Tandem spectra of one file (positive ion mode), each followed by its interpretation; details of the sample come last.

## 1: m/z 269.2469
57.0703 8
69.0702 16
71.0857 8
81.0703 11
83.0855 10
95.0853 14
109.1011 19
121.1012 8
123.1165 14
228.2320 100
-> Ion formula C17H33O2+; adduct and structure open. Much of the strong signal is not assigned to this ion. Observed at 401 s.

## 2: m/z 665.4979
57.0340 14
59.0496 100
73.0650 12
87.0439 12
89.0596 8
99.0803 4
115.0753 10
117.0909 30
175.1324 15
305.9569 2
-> Tentative formulas, best first: C39H69O8+ (score 0.90, explains 90%). The first would be C39H68O8 as [M+H]+. If C39H69O8+: peaks explained: 175.1324 C9H19O3+, 117.0909 C6H13O2+, 115.0753 C6H11O2+, 87.0439 C4H7O2+, 73.0650 C4H9O+, 59.0496 C3H7O+, 57.0340 C3H5O+. Observed at 514 s.

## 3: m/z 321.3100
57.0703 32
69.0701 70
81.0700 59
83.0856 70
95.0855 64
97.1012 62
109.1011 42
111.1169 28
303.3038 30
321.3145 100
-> Small ions: 111.1169 C8H15+, 109.1011 C8H13+, 97.1012 C7H13+, 95.0855 C7H11+, 83.0856 C6H11+, 81.0700 C6H9+, 69.0701 C5H9+, 57.0703 C4H9+. Observed at 540 s.

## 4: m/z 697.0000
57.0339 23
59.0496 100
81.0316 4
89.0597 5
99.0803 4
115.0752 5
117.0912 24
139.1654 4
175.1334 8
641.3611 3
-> Small ions: 117.0912 C6H13O2+, 59.0496 C3H7O+, 57.0339 C3H5O+. Observed at 529 s.

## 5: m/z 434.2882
51.9576 3
136.1643 5
140.9567 4
171.1566 5
260.0256 4
288.2310 61 C19H30NO+ (loss of C6H10O4)
288.2566 4
434.2905 100 C25H40NO5+ precursor
-> Ion formula C25H40NO5+; adduct and structure open. A better scan would help confirm this. Observed at 278 s.

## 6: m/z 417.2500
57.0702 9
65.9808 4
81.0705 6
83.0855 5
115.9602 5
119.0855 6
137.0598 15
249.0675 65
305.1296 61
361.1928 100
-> Small ions: 119.0855 C9H11+, 83.0855 C6H11+, 81.0705 C6H9+, 57.0702 C4H9+. Observed at 547 s.

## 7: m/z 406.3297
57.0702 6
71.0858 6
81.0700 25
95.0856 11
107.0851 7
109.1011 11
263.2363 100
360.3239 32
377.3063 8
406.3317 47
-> Losses from the precursor: CH2O2 to 360.3239. Small ions: 109.1011 C8H13+, 107.0851 C8H11+, 95.0856 C7H11+, 81.0700 C6H9+, 71.0858 C5H11+, 57.0702 C4H9+. Observed at 554 s.

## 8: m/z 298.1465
81.0699 8 C6H9+
95.0854 21 C7H11+
105.0704 5 C8H9+ (loss of C7H15NO3S)
135.0800 6 C9H11O+ (loss of C6H13NO2S)
149.0955 7 C10H13O+ (loss of C5H11NO2S)
167.0527 16 C9H11OS+ (loss of C6H13NO2)
175.1118 18 C12H15O+ (loss of C3H9NO2S)
209.0995 100 C12H17OS+ (loss of C3H7NO2)
233.9309 6
298.1445 5 C15H24NO3S+ precursor
-> Ion formula probably C15H24NO3S+. Observed at 284 s.

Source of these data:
Sample origin: Mus musculus
MS platform: Q Exactive
Study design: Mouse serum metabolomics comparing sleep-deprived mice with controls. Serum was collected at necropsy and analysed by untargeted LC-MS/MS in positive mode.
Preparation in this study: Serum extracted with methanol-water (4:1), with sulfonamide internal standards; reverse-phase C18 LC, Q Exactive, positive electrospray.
Material: serum
Treatment: sleep deprivation
Strain: C57BL/6N
Extract: methanol-water (4:1)
Method: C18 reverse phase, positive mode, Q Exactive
Title: ONR Primary - plasma
